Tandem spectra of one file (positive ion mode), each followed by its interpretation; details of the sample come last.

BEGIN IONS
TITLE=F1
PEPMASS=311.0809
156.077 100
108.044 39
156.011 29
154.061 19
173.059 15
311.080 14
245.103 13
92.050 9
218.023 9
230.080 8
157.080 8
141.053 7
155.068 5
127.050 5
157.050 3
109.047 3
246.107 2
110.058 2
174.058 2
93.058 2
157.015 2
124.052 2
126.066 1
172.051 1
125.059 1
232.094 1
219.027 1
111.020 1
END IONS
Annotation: Likely Sulfadimethoxine, COc1cc(NS(=O)(=O)c2ccc(N)cc2)nc(OC)n1 (C12H14N4O4S, [M+H]+). Likely class: Benzene and substituted derivatives. Estimated probability 0.78. RT 233 s.
Peaks: 92.050: C6H6N+ (*c1ccc(N)cc1) | 108.044: C6H6NO+ | 127.050: C5H7N2O2+ (loss of C7H8N2O2S) | 154.061: C6H8N3O2+ (*Nc1cc(OC)nc(OC)n1) | 156.011: C6H6NO2S+ (*S(=O)(=O)c1ccc(N)cc1) | 156.077: C6H10N3O2+ (*Nc1cc(OC)nc(OC)n1) | 173.059: C9H7N3O+• | 218.023: C6H8N3O4S+ (*S(=O)(=O)Nc1cc(OC)nc(OC)n1) | 245.103: C12H13N4O2+ (loss of H2O2S) | 311.080: precursor
Candidates for C12H14N4O4S [M+H]+, with the chance of each: Sulfadimethoxine, COc1cc(NS(=O)(=O)c2ccc(N)cc2)nc(OC)n1 (78%) | sulphamoprine, COc1cc(OC)nc(NS(=O)(=O)c2ccc(N)cc2)n1 (9%) | Sulfadoxine, COc1ncnc(NS(=O)(=O)c2ccc(N)cc2)c1OC (5%) | not listed (8%)

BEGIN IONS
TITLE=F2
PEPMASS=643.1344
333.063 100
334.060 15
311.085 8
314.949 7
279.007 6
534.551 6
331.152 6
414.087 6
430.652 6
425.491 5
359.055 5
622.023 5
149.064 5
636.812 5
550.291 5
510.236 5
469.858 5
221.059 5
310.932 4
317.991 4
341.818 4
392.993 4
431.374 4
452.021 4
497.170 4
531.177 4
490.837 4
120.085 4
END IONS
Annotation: The ion is C24H28N8NaO8S2+. A better scan would help confirm this. Estimated probability 0.93. RT 233 s.
Peaks: 531.177: C22H27N8O6S+ (loss of C2HNaO2S)

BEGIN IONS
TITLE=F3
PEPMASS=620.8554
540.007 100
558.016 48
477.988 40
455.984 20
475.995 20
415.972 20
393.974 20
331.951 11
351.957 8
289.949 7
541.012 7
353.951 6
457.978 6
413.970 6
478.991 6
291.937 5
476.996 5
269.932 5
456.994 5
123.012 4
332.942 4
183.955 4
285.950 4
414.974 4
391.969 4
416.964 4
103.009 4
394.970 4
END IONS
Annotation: Likely inorganic or metal-containing ion. Estimated probability 0.80. RT 255 s.

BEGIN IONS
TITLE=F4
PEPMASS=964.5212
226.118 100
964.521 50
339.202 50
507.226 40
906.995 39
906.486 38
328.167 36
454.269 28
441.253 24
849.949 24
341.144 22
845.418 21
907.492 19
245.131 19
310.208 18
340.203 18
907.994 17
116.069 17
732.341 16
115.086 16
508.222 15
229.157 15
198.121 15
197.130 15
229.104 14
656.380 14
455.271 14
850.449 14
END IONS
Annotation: By mass alone: 115.086 C5H11N2O+. No formula scored well. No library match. RT 265 s.

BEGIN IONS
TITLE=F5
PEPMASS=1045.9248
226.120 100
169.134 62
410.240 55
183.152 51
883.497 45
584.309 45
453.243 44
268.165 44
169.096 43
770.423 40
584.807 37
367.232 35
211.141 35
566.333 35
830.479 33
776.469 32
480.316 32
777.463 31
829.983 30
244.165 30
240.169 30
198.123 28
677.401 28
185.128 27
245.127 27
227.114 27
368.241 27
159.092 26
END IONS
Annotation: By mass alone: 169.134 C9H17N2O+, 159.092 C10H11N2+. Commonly read as 159.092 (tryptophan immonium), though other structures fit. No formula scored well. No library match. RT 282 s.

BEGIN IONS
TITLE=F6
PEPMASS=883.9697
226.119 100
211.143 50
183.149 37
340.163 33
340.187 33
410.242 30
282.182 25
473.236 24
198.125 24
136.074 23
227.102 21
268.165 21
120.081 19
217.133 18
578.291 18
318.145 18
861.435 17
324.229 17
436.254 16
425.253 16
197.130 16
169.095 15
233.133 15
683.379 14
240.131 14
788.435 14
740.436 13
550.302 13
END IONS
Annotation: By mass alone: 120.081 C8H10N+. Commonly read as 120.081 (phenylalanine immonium), though other structures fit. No formula scored well. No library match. RT 284 s.

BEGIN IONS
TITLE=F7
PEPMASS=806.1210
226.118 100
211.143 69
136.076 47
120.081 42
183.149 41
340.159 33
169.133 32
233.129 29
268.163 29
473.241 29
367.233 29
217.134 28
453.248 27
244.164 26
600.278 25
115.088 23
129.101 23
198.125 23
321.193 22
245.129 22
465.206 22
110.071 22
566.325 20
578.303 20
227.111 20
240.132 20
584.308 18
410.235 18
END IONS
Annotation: By mass alone: 136.076 C8H10NO+, 120.081 C8H10N+, 110.071 C5H8N3+. Commonly read as 136.076 (tyrosine immonium), 120.081 (phenylalanine immonium), 110.071 (histidine immonium), though other structures fit. No formula scored well. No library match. RT 290 s.

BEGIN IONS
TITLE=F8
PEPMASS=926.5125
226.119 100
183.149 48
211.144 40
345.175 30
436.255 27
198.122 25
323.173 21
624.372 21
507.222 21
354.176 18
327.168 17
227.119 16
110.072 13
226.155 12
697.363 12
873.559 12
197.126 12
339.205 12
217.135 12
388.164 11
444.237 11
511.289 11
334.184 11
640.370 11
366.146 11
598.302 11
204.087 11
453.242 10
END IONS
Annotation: Likely Nystatin, CC1C=CC=CCCC=CC=CC=CC=CC(OC2OC(C)C(O)C(N)C2O)CC2OC(O)(CC(O)C(O)CCC(O)CC(O)CC(O)CC(=O)OC(C)C(C)C1O)CC(O)C2C(=O)O or a close isomer (C47H75NO17, [M+H]+). A better scan would help confirm this. Estimated probability 0.84. RT 297 s.
Peaks: 204.087: C8H14NO5+ | 226.119: C12H18O4+• | 323.173: C17H25NO5+• | 327.168: C16H25NO6+• | 334.184: C15H28NO7+ | 339.205: C18H29NO5+• | 345.175: C13H29O10+ | 354.176: C14H28NO9+ | 366.146: C22H22O5+• | 436.255: C20H38NO9+ | 444.237: C25H34NO6+ | 453.242: C31H33O3+ | 507.222: C26H35O10+ | 511.289: C27H43O9+ | 624.372: C33H54NO10+ | 640.370: C33H54NO11+ | 697.363: C32H57O16+
Candidates for C47H75NO17 [M+H]+, with the chance of each: Nystatin, CC1C=CC=CCCC=CC=CC=CC=CC(OC2OC(C)C(O)C(N)C2O)CC2OC(O)(CC(O)C(O)CCC(O)CC(O)CC(O)CC(=O)OC(C)C(C)C1O)CC(O)C2C(=O)O (31%) | Amphotericin A, CC1C=CC=CCCC=CC=CC=CC=CC(OC2OC(C)C(O)C(N)C2O)CC2OC(O)(CC(O)CC(O)C(O)CCC(O)CC(O)CC(=O)OC(C)C(C)C1O)CC(O)C2C(=O)O (12%) | CC1C=CC=CCCC=CC=CC=CC=CC(OC2OC(C)C(O)C(N)C2O)CC(O)C(C(=O)O)C(O)CC(=O)CC(O)C(O)CCC(O)CC(O)CC(O)CC(=O)OC(C)C(C)C1O (5%) | CC(O)C(C)C1OC(=O)CC(O)CC(O)CC(O)CCC(O)C(O)CC2(O)CC(O)C(C(=O)O)C(CC(OC3OC(C)C(O)C(N)C3O)C=CC=CC=CC=CCCC=CC=CC1C)O2 (4%) | not listed (48%)

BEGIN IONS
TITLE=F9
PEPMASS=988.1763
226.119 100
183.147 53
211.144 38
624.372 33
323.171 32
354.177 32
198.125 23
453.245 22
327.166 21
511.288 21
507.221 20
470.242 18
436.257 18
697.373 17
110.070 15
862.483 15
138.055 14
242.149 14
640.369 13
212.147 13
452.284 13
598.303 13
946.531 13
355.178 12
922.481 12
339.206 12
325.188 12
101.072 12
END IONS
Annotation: By mass alone: 138.055 C7H8NO2+, 101.072 C4H9N2O+. No formula scored well. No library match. RT 297 s.

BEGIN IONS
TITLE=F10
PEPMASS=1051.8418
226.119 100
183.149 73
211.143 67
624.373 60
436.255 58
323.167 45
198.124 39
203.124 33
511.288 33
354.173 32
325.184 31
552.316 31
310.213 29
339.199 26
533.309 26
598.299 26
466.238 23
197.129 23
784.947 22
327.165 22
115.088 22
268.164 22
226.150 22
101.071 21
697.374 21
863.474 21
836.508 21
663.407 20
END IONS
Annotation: By mass alone: 101.071 C4H9N2O+. No formula scored well. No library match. RT 314 s.

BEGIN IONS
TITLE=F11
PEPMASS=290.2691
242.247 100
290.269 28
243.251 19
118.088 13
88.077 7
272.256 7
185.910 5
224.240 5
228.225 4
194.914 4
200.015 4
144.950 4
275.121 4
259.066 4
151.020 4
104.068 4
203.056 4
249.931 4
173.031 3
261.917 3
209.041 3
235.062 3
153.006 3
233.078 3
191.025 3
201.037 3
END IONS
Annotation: Tentative composition C16H36NO3+. A better scan would help confirm this. Estimated probability 0.83. RT 323 s.
Peaks: 242.247: C15H32NO+ (loss of CH4O2) | 290.269: precursor

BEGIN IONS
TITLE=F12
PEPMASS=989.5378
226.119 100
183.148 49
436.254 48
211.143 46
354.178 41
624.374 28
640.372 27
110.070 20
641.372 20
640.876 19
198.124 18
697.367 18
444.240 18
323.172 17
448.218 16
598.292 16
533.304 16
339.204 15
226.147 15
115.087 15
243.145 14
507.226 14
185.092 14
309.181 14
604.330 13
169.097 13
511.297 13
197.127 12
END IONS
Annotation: By mass alone: 115.087 C5H11N2O+. No formula scored well. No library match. RT 328 s.

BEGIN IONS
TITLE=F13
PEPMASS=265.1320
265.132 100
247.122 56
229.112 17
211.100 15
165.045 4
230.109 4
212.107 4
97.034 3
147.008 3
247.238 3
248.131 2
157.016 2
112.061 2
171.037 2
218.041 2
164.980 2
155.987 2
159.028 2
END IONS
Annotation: Tentative composition C17H17N2O+. A better scan would help confirm this. Estimated probability 0.72. RT 367 s.
Peaks: 211.100: C14H13NO+• | 212.107: C14H14NO+ (loss of C3H3N) | 247.122: C17H15N2+ (loss of H2O) | 265.132: precursor

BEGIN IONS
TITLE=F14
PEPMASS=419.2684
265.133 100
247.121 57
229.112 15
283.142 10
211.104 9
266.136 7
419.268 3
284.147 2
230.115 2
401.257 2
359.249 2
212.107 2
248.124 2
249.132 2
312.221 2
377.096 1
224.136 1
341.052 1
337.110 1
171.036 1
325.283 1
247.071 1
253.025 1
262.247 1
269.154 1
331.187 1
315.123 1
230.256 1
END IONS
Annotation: Formula candidates: C19H39N4O4S+, score 0.12. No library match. RT 367 s.

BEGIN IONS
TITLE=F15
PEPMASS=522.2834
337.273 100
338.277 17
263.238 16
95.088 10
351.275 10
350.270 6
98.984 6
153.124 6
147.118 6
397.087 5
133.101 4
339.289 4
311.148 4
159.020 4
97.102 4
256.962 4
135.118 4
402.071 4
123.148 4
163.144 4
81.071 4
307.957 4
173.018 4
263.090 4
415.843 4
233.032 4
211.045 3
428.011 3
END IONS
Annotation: Tentative composition C24H45NO9P+. Likely class: Glycerophospholipids. Estimated probability 0.80. RT 368 s.
Peaks: 98.984: H4O4P+ | 133.101: C10H13+ | 263.238: C18H31O+ | 311.148: C16H23O6+ | 337.273: C21H37O3+ (loss of C3H8NO6P) | 339.289: C21H39O3+ (loss of C3H6NO6P) | 350.270: C21H36NO3+ (loss of C3H9O6P) | 351.275: C18H39O6+ (loss of C6H6NO3P)

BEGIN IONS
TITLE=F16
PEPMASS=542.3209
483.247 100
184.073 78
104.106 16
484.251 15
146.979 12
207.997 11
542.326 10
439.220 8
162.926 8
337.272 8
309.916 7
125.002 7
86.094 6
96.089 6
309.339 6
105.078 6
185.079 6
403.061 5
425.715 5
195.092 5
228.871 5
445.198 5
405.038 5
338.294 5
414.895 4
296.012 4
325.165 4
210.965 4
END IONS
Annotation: Likely the lipid LPC 18:2 (C26H50NO7P, [M+Na]+). Estimated probability 0.76. RT 380 s.
Peaks: 207.997: C3H8NNaO6P+ | 439.220: C21H37NaO6P+ (loss of C5H13NO) | 483.247: C23H41NaO7P+ (loss of C3H9N) | 542.326: precursor

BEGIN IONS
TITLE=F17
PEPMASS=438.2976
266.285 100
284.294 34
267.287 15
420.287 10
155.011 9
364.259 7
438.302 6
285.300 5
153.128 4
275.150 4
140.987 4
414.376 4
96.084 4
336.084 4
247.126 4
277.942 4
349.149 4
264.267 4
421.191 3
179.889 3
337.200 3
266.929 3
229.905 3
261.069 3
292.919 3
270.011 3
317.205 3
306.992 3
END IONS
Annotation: A weak lead: LPE O-16:1, C21H44NO6P, [M+H]+. A better scan would help confirm this. Estimated probability 0.61. RT 400 s.
Peaks: 153.128: C10H17O+ | 155.011: C3H8O5P+ | 266.285: C18H36N+ (loss of C3H9O6P) | 284.294: C18H38NO+ (loss of C3H7O5P) | 420.287: C21H43NO5P+ (loss of H2O) | 438.302: precursor

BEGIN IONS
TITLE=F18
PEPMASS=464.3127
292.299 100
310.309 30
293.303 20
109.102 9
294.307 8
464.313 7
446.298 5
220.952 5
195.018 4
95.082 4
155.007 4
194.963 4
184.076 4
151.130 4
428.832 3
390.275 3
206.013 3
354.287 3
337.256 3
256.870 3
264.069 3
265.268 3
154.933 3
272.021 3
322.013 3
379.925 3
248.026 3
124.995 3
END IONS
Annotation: A weak lead: LPE O-18:2, C23H46NO6P, [M+H]+. A better scan would help confirm this. Estimated probability 0.61. RT 409 s.
Peaks: 109.102: C8H13+ | 292.299: C20H38N+ (loss of C3H9O6P) | 310.309: C20H40NO+ (loss of C3H7O5P) | 464.313: precursor

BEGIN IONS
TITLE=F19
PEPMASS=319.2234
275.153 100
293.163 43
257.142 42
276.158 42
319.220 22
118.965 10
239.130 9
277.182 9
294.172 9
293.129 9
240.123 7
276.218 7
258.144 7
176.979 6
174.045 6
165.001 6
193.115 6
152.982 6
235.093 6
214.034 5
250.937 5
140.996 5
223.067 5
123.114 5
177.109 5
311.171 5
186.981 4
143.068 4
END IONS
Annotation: Tentative composition C18H32NaO3+. Another ion of the same compound would help confirm this. Some main peaks are unassigned, so the spectrum may be mixed. RT 419 s.

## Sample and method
Sample origin: Homo sapiens
MS platform: maXis
Study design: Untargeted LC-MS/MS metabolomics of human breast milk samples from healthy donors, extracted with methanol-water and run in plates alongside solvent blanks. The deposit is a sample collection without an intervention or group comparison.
Run details: material: breast milk; clinical group: healthy; extract: methanol-water (4:1); method: positive ESI, C18 RP-UPLC, maXis Impact, 5 uL injection
Accession: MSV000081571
